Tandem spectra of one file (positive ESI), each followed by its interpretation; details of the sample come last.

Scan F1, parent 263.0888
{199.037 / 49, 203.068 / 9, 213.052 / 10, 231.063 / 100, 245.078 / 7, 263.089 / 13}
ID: Losses from the precursor: CH4O to 231.063. Best ion formula, uncertain: C12H16NaO5+. May be an in-source fragment. Confidence 0.87. Elutes at 4.0 min.

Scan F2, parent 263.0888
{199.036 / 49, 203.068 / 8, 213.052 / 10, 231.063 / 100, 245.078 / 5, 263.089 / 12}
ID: Losses from the precursor: CH4O to 231.063. Likely formula C12H16O5 ([M+Na]+, ion C12H16NaO5+). This scan alone may not settle the call. Confidence 0.92. Elutes at 3.9 min.

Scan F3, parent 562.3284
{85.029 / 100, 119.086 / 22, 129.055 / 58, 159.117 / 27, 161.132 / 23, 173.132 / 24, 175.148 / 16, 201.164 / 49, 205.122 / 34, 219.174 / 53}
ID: By mass alone: 173.132 C13H17+, 161.132 C12H17+, 159.117 C12H15+, 129.055 C6H9O3+, 85.029 C4H5O2+. Candidate ion formulas, none certain: C31H49NO6P+, score 0.58. If right, neutral C31H48NO6P, [M+H]+. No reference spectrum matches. Elutes at 3.8 min.

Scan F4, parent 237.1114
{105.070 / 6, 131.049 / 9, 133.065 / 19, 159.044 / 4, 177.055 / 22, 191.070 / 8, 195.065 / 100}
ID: Losses from the precursor: C3H6 to 195.065. Likely formula C13H16O4 ([M+H]+, ion C13H17O4+). Confidence 0.90. Elutes at 4.2 min.

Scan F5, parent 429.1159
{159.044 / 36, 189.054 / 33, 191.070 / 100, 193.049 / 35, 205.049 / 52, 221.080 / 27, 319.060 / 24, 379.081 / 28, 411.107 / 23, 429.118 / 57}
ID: Losses from the precursor: H2O to 411.107. Likely formula C20H22O9 ([M+Na]+, ion C20H22NaO9+). This scan alone may not settle the call. Confidence 0.86. Elutes at 3.9 min.

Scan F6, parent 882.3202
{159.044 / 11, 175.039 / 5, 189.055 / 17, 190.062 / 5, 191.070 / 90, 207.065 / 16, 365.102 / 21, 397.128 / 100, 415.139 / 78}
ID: Best ion formula, uncertain: C44H52NO18+. Another ion of the same compound would help confirm this. Confidence 0.65. Elutes at 4.2 min.

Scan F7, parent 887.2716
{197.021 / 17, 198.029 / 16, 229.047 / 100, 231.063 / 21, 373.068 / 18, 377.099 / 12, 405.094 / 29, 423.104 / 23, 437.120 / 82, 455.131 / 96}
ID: Best ion formula, uncertain: C44H48NaO18+. Confidence 0.70. Elutes at 4.1 min.

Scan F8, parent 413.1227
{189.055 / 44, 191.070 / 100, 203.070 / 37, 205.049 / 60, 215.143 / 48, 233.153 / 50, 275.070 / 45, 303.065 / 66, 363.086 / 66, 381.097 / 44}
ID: Losses from the precursor: CH4O to 381.097. Ion formula C22H21O8+; adduct and structure open. This scan alone may not settle the call. Confidence 0.95. Elutes at 3.8 min.

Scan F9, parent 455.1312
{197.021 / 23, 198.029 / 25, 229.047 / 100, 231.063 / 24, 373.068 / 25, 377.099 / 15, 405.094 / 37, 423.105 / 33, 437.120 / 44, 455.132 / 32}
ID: Best ion formula, uncertain: C22H24NaO9+. Confidence 0.66. Elutes at 4.1 min.

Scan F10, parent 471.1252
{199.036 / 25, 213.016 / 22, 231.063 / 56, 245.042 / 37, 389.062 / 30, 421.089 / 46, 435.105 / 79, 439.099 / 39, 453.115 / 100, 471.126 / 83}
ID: Losses from the precursor: H2O to 453.115, CH4O to 439.099, 2 H2O to 435.105. Best ion formula, uncertain: C22H24NaO10+. Confidence 0.50. Elutes at 3.9 min.

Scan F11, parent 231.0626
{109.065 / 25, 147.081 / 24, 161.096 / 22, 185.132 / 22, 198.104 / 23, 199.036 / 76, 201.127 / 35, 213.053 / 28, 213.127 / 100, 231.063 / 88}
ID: Losses from the precursor: H2O to 213.053, CH4O to 199.036. Likely formula C11H12O4 ([M+Na]+, ion C11H12NaO4+). Elutes at 4.2 min.

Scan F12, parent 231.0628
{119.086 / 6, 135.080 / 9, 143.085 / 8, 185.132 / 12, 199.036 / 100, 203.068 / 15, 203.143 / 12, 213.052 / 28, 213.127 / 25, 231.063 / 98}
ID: Losses from the precursor: H2O to 213.052, CO to 203.068, CH4O to 199.036. Likely formula C11H12O4 ([M+Na]+, ion C11H12NaO4+). This scan alone may not settle the call. Confidence 0.79. Elutes at 4.1 min.

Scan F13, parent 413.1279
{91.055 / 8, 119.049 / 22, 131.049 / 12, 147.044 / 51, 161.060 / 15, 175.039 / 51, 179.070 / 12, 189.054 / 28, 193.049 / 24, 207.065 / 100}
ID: Possibly a dimer of the ion at 207.065. By mass alone: 91.055 C7H7+. Candidate ion formulas, none certain: C15H25O13+, score 0.58; C20H21N4O4S+, score 0.26; C14H22N4NaO9+, score 0.15. If right, neutral C15H24O13, [M+H]+. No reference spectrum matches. Elutes at 3.9 min.

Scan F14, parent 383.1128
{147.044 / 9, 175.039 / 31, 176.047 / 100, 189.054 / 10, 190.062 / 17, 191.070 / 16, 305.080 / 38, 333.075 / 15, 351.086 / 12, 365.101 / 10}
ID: Likely formula C21H18O7 ([M+H]+, ion C21H19O7+). Confidence 0.74. Elutes at 3.9 min.

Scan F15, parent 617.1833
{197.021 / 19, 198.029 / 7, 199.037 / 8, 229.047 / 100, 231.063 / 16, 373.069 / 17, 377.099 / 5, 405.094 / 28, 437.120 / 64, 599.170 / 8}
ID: Losses from the precursor: C6H12O6 to 437.120. Likely formula C28H34O14 ([M+Na]+, ion C28H34NaO14+). Confidence 0.82. Elutes at 4.1 min.

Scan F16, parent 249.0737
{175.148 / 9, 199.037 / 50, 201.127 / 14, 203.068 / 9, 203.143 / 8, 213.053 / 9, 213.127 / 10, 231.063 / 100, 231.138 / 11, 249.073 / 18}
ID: Losses from the precursor: H2O to 231.063. Tentatively Genipin, COC(=O)C1=COC(O)C2C(CO)=CCC12 (C11H14O5, [M+Na]+). Confidence 0.57. Elutes at 4.0 min.
Structure candidates for C11H14O5 [M+Na]+, most likely first: 57% Genipin, COC(=O)C1=COC(O)C2C(CO)=CCC12; 5% COC(=O)C1=C2CCC(C)=C2C(O)OC1O; 38% other

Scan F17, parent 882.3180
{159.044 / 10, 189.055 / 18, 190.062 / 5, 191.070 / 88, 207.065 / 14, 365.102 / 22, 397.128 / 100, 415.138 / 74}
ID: Best ion formula, uncertain: C44H52NO18+. Another ion of the same compound would help confirm this. Confidence 0.70. Elutes at 4.2 min.

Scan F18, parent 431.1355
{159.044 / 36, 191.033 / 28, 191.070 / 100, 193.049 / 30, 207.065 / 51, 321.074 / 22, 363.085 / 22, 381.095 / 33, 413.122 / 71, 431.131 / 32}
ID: Likely calcium adduct ion: CaC16H27N2O9+. Confidence 0.72. Elutes at 4.2 min.

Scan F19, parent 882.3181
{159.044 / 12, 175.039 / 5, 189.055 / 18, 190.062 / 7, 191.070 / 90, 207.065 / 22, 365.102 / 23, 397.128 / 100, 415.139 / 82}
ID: Likely formula C22H24O9 ([2M+NH4]+, ion C44H52NO18+). Another ion of the same compound would help confirm this. Confidence 0.72. Elutes at 4.2 min.

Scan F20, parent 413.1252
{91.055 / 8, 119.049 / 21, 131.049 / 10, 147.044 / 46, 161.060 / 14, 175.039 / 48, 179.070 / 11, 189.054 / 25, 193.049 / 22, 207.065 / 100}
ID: Possibly a dimer of the ion at 207.065. By mass alone: 91.055 C7H7+. Candidate ion formulas, none certain: C23H17N4O4+, score 0.10. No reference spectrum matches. Elutes at 3.9 min.

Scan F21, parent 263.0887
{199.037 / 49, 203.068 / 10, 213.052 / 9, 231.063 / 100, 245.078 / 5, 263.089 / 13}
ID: Losses from the precursor: CH4O to 231.063, C2H4O2 to 203.068. Candidate ion formulas, none certain: C12H16NaO5+, score 0.16. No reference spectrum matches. Elutes at 4.2 min.

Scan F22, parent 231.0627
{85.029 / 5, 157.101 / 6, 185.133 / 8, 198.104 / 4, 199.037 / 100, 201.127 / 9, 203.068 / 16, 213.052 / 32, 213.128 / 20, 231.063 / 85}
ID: Losses from the precursor: H2O to 213.052, CO to 203.068, CH4O to 199.037. Likely formula C11H12O4 ([M+Na]+, ion C11H12NaO4+). This scan alone may not settle the call. Confidence 0.79. Elutes at 3.8 min.

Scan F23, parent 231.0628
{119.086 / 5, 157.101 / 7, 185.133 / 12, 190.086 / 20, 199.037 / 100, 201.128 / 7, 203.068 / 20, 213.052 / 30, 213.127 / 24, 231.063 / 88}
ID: Losses from the precursor: H2O to 213.052, CO to 203.068, CH4O to 199.037. Likely formula C11H12O4 ([M+Na]+, ion C11H12NaO4+). This scan alone may not settle the call. Confidence 0.79. Elutes at 3.9 min.

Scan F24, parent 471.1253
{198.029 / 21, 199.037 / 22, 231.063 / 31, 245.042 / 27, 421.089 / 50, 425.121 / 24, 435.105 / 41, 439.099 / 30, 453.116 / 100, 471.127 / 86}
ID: Losses from the precursor: H2O to 453.116, 2 H2O to 435.105, CH2O2 to 425.121. Best ion formula, uncertain: C22H24NaO10+. Confidence 0.50. Elutes at 3.8 min.

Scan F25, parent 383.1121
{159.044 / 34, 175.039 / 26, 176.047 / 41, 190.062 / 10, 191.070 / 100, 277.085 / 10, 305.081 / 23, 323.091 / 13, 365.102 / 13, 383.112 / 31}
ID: Losses from the precursor: H2O to 365.102, C2H4O2 to 323.091. Likely formula C21H18O7 ([M+H]+, ion C21H19O7+). Confidence 0.70. Elutes at 4.2 min.

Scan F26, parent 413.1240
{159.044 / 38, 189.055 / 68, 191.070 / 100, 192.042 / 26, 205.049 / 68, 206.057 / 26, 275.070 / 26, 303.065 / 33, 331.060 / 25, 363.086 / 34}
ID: Likely calcium adduct ion: CaC15H30O8Cl+. Confidence 0.56. Elutes at 3.9 min.

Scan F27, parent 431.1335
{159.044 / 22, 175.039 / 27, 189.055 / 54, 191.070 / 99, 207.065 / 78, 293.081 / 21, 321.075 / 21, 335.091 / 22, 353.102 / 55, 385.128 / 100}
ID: Likely calcium adduct ion: CaC16H27N2O9+. Confidence 0.72. Elutes at 4.0 min.

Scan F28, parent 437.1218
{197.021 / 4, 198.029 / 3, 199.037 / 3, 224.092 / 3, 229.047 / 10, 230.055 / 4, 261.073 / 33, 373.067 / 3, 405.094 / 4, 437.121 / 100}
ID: Best ion formula, uncertain: C22H22NaO8+. This scan alone may not settle the call. Confidence 0.79. Elutes at 4.1 min.
Structure candidates for C22H22O8 [M+Na]+, most likely first: 28% COc1cc(C2c3cc4c(cc3C(OC)C3COC(=O)C23)OCO4)cc(OC)c1O; 72% other

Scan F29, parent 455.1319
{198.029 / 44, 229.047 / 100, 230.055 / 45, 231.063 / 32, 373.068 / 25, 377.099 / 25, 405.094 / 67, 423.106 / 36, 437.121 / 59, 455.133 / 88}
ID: Best ion formula, uncertain: C22H24NaO9+. Confidence 0.66. Elutes at 4.0 min.

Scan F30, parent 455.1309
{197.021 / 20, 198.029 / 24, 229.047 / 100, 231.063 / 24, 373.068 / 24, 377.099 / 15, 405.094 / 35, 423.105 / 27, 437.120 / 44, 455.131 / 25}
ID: Best ion formula, uncertain: C22H24NaO9+. Confidence 0.66. Elutes at 4.2 min.

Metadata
Organism: Stachytarpheta cayennensis
MS platform: Q Exactive
Preparation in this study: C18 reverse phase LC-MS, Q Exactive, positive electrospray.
Extract: methanol-water (4:1)
Latitude and longitude as deposited: 21.63 N, 158.05 W
Material: plant
Method: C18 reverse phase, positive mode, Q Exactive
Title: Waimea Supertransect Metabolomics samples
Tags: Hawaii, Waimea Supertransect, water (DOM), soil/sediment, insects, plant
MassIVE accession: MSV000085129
